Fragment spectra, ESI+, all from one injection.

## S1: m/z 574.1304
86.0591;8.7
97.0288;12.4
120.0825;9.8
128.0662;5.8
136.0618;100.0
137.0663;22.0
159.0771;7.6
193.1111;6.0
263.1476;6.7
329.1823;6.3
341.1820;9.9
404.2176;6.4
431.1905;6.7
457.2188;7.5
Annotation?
Best ion formula, uncertain: C19H25N7O12P+. Estimated probability 0.80. Eluted at 1.2 min.
Ranked candidates for C19H24N7O12P [M+H]+: Nc1ncnc2c1ncn2C1OC(CO)C(OP(=O)(O)OCC2OC(n3ccc(=O)[nH]c3=O)C(O)C2O)C1O 21% | Uridylyladenosine, Nc1ncnc2c1ncn2C1OC(COP(=O)(O)OC2C(CO)OC(n3ccc(=O)[nH]c3=O)C2O)C(O)C1O 12% | Nc1ncnc2c1ncn2C1OC(COP(=O)(O)OC2C(O)C(CO)OC2n2ccc(O)nc2=O)C(O)C1O 6% | Nc1ncnc2c1ncn2C1OC(CC(OP(=O)(O)O)C2OC(n3ccc(=O)[nH]c3=O)C(O)C2O)C(O)C1O 4% | Nc1ncnc2c1ncn2C1OC(COCC2OC(n3ccc(=O)[nH]c3=O)C(O)C2O)C(O)C1OP(=O)(O)O 3% | something else 54%
Peak assignments: 97.0288 C5H5O2+ | 136.0618 C5H6N5+ | 159.0771 C6H11N2O3+ | 263.1476 C8H19N6O4+

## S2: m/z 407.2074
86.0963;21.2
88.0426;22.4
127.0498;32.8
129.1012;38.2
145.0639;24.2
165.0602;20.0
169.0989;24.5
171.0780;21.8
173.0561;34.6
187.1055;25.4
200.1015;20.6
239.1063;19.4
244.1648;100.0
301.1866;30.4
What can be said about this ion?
By mass alone: 173.0561 C6H9N2O4+, 127.0498 C5H7N2O2+, 86.0963 C5H12N+. Eluted at 1.2 min.

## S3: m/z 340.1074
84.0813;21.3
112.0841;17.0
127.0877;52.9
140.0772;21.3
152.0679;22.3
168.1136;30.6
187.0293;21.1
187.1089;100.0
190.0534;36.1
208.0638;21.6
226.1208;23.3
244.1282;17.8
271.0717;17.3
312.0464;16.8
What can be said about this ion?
By mass alone: 127.0877 C6H11N2O+, 84.0813 C5H10N+. Ranked ion formulas (unconfirmed): C13H18N5O4S+ (71% of fragment height). Eluted at 1.4 min.

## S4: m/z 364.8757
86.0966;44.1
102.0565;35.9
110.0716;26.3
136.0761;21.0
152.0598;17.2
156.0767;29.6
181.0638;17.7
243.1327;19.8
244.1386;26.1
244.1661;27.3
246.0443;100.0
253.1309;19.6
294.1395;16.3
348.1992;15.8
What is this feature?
By mass alone: 156.0767 C6H10N3O2+, 86.0966 C5H12N+. Eluted at 1.4 min.

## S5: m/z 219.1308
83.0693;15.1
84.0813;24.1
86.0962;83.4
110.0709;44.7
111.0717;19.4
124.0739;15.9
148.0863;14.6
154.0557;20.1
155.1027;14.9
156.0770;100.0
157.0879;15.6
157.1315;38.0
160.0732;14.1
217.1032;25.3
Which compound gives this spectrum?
By mass alone: 110.0709 C5H8N3+. Eluted at 1.5 min.

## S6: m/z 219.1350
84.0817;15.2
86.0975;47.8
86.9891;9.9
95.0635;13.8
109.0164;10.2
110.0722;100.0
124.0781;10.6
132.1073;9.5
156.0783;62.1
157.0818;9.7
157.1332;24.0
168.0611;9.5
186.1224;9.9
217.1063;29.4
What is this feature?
Best ion formula, uncertain: C9H19N2O4+. The call may need more than this one scan. Estimated probability 0.55. Eluted at 1.5 min.
Peak assignments: 84.0817 C5H10N+ (C4H9NO4 lost) | 86.0975 C5H12N+ (C4H7NO4 lost) | 109.0164 C5H3NO2+• | 157.1332 C8H17N2O+ (CH2O3 lost)

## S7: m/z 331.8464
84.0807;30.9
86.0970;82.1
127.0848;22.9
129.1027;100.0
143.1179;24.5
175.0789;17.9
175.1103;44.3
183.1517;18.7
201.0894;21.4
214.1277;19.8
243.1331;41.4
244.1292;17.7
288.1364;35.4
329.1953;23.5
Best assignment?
By mass alone: 129.1027 C6H13N2O+, 86.0970 C5H12N+, 84.0807 C5H10N+. Eluted at 1.5 min.

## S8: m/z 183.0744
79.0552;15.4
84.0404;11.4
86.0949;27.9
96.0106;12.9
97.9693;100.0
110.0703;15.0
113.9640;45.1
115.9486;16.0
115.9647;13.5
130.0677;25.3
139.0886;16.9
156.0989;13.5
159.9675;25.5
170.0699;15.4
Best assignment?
Unassigned. Eluted at 1.6 min.

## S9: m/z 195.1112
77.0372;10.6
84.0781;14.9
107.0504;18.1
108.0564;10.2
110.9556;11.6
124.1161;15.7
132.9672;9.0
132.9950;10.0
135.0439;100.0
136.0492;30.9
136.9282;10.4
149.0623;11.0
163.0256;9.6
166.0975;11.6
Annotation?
By mass alone: 166.0975 C8H12N3O+. Eluted at 1.7 min.

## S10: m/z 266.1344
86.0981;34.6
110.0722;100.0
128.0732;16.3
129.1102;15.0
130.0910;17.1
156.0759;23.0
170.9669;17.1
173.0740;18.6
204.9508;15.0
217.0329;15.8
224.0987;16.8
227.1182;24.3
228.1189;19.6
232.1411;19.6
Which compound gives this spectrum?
No annotation. Eluted at 1.8 min.

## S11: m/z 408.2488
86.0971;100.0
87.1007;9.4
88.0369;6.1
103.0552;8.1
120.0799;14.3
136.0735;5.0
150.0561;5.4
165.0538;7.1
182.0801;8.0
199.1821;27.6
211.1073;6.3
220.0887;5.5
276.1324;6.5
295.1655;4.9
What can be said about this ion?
Tentatively Leu-Leu-Tyr, CC(C)CC(N)C(=O)NC(CC(C)C)C(=O)NC(Cc1ccc(O)cc1)C(=O)O or a related isomer (C21H33N3O5, [M+H]+). Estimated probability 0.56. Eluted at 2.6 min.
Ranked candidates for C21H33N3O5 [M+H]+: Leu-Leu-Tyr, CC(C)CC(N)C(=O)NC(CC(C)C)C(=O)NC(Cc1ccc(O)cc1)C(=O)O 14% | Ile-Ile-Tyr, CCC(C)C(N)C(=O)NC(C(=O)NC(Cc1ccc(O)cc1)C(=O)O)C(C)CC 10% | Ile-Leu-Tyr, CCC(C)C(N)C(=O)NC(CC(C)C)C(=O)NC(Cc1ccc(O)cc1)C(=O)O 10% | Leu-Ile-Tyr, CCC(C)C(NC(=O)C(N)CC(C)C)C(=O)NC(Cc1ccc(O)cc1)C(=O)O 9% | something else 57%
Peak assignments: 86.0971 C5H12N+ | 103.0552 C8H7+ | 150.0561 C8H8NO2+ | 199.1821 C11H23N2O+ | 211.1073 C10H15N2O3+ (C11H19NO2 lost) | 295.1655 C15H23N2O4+ (C6H11NO lost)

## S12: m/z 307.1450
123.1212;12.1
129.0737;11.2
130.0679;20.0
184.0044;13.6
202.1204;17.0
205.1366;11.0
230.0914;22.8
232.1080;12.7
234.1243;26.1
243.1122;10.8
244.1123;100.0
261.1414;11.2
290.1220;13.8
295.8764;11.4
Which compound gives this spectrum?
Best ion formula, uncertain: C19H19N2O2+. Much of the strong signal is not assigned to this ion. Eluted at 3.0 min.

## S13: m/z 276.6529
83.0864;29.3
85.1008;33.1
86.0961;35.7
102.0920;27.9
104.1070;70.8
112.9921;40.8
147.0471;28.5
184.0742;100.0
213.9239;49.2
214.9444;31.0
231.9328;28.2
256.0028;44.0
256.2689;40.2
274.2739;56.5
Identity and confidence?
No confident match or formula. Eluted at 6.2 min.

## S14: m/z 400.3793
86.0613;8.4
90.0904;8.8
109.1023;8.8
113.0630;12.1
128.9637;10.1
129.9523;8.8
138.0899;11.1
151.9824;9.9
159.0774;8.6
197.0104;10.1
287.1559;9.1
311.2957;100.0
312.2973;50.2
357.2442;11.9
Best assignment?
Best ion formula, uncertain: C24H50NO3+. Eluted at 6.4 min.

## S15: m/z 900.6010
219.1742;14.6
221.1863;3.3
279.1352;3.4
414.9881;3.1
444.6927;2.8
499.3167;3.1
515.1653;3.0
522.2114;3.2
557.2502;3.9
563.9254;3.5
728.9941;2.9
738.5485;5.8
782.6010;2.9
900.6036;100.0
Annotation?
Ion formula C46H87NNaO14+; adduct and structure open. This ion alone may not settle the call. Eluted at 6.4 min.

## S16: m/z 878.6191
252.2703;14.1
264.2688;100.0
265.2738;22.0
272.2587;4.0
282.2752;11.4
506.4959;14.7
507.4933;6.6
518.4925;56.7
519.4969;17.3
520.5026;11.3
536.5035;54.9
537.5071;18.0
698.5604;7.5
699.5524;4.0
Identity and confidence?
A weak lead: Hex2Cer 34:1;O3, C46H87NO14, [M+H]+. Estimated probability 0.87. Eluted at 6.4 min.
Peak assignments: 252.2703 C17H34N+ | 264.2688 C18H34N+ | 272.2587 C16H34NO2+ | 506.4959 C33H64NO2+ | 518.4925 C34H64NO2+ | 536.5035 C34H66NO3+ | 698.5604 C40H76NO8+ (C6H12O6 lost)

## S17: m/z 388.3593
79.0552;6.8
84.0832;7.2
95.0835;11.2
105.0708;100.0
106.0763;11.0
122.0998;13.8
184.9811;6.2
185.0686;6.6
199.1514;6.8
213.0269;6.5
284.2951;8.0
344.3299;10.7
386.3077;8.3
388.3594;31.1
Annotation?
Best ion formula, uncertain: C26H46NO+. Estimated probability 0.55. Eluted at 6.5 min.
Peak assignments: 79.0552 C6H7+ | 105.0708 C8H9+ | 284.2951 C18H38NO+ (C8H8 lost) | 388.3594 C26H46NO+ (precursor)

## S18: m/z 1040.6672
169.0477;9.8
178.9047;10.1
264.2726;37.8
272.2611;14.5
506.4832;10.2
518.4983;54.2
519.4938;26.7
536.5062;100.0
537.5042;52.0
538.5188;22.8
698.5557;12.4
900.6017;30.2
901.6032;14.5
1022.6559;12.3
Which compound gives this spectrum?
Best ion formula, uncertain: C52H98NO19+. A better scan would help confirm this. Much of the strong signal is not assigned to this ion. Eluted at 6.7 min.

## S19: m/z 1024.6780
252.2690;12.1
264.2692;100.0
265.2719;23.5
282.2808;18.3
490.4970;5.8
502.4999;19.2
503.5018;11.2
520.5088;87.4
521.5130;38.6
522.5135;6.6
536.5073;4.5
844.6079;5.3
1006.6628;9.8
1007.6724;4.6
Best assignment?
Tentatively iGb3Cer d18:1/16:0, CCCCCCCCCCCCCC=CC(O)C(COC1OC(CO)C(OC2OC(CO)C(O)C(OC3OC(CO)C(O)C(O)C3O)C2O)C(O)C1O)NC(=O)CCCCCCCCCCCCCCC or a related isomer (C52H97NO18, [M+H]+). Eluted at 6.8 min.

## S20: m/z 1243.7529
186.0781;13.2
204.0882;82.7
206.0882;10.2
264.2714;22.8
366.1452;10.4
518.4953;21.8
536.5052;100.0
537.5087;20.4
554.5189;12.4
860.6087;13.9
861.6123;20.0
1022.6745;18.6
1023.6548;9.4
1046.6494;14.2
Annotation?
C60H111N2O24+; most likely C60H110N2O24 as [M+H]+. No structure assigned. Likely class: Sphingolipids. Estimated probability 0.74. Eluted at 6.8 min.
Ranked candidates for C60H110N2O24 [M+H]+: Gb4Cer t18:0/16:1, CCCCCCCCCC=CCCCCC(=O)NC(COC1OC(CO)C(OC2OC(CO)C(OC3OC(CO)C(O)C(OC4OC(CO)C(O)C(O)C4NC(C)=O)C3O)C(O)C2O)C(O)C1O)C(O)C(O)CCCCCCCCCCCCCC 38% | iGb4Cer t18:0/16:1, CCCCCCC=CCCCCCCCC(=O)NC(COC1OC(CO)C(OC2OC(CO)C(O)C(OC3OC(CO)C(O)C(OC4OC(CO)C(O)C(O)C4NC(C)=O)C3O)C2O)C(O)C1O)C(O)C(O)CCCCCCCCCCCCCC 23% | GA1 t18:0/16:1, CCCCCCCCCC=CCCCCC(=O)NC(COC1OC(CO)C(OC2OC(CO)C(OC3OC(CO)C(O)C(OC4OC(CO)C(O)C(O)C4O)C3NC(C)=O)C(O)C2O)C(O)C1O)C(O)C(O)CCCCCCCCCCCCCC 5% | something else 34%
Peak assignments: 186.0781 C11H10N2O+• | 204.0882 C8H14NO5+ | 518.4953 C34H64NO2+ | 861.6123 C43H89O16+ | 1046.6494 C50H96NO21+ (C10H15NO3 lost)

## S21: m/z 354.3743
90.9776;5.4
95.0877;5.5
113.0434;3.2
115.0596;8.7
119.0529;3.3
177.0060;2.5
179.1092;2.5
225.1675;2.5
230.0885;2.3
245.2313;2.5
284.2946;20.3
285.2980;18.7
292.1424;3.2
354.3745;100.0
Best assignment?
Best ion formula, uncertain: C23H48NO+. A better scan would help confirm this. Eluted at 6.9 min.

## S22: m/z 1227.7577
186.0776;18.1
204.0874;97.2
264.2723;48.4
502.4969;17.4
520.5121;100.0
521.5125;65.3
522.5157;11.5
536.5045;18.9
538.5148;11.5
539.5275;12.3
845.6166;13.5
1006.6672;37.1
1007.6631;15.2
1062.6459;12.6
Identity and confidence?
Ion formula C60H111N2O23+; adduct and structure open. Much of the strong signal is not assigned to this ion. Eluted at 6.9 min.

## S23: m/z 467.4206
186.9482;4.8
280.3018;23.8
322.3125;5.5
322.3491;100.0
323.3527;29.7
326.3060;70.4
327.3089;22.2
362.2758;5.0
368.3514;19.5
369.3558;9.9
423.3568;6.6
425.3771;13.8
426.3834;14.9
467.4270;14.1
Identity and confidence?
Best ion formula, uncertain: C28H55N2O3+. Estimated probability 0.53. Eluted at 6.9 min.
Peak assignments: 280.3018 C19H38N+ (C9H17NO3 lost) | 322.3125 C21H40NO+ (C7H15NO2 lost) | 322.3491 C22H44N+ (C6H11NO3 lost) | 326.3060 C20H40NO2+ (C8H15NO lost) | 368.3514 C23H46NO2+ (C5H9NO lost) | 423.3568 C25H47N2O3+ (C3H8 lost) | 425.3771 C25H49N2O3+ (C3H6 lost) | 467.4270 C28H55N2O3+ (precursor)

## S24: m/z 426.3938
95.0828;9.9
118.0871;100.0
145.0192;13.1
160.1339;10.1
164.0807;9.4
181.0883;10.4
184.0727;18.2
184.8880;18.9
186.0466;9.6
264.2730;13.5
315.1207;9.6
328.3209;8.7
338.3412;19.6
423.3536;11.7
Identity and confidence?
Best ion formula, uncertain: C26H52NO3+. Estimated probability 0.80. Eluted at 7.0 min.
Peak assignments: 118.0871 C5H12NO2+ | 160.1339 C8H18NO2+ | 328.3209 C20H42NO2+ (C6H10O lost) | 338.3412 C22H44NO+ (C4H8O2 lost)

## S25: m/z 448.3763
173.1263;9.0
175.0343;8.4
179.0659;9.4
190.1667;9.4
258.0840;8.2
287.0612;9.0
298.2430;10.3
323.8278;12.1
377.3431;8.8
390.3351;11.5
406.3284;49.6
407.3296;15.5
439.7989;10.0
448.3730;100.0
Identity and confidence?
Mass differences fit C3H6 to 406.3284. Eluted at 7.0 min.

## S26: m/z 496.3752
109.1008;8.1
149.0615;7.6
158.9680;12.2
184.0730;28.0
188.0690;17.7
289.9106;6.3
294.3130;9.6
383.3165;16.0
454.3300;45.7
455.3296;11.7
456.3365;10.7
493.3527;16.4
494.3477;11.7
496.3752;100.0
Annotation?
Best ion formula, uncertain: C25H55NO6P+. A better scan would help confirm this. Eluted at 7.0 min.

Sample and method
Organism or sample type: Actinomyces viscosus
Acquired on: maXis
Study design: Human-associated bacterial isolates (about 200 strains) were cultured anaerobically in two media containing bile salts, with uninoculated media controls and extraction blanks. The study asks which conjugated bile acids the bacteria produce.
Run details: method: polar C18 reverse phase, positive ESI, maXis Q-ToF; extract: methanol; material: bacterial culture; medium: fecal culture medium with bile salts; strain: Actinomyces viscosus C505; time: 72 h anaerobic incubation
Project: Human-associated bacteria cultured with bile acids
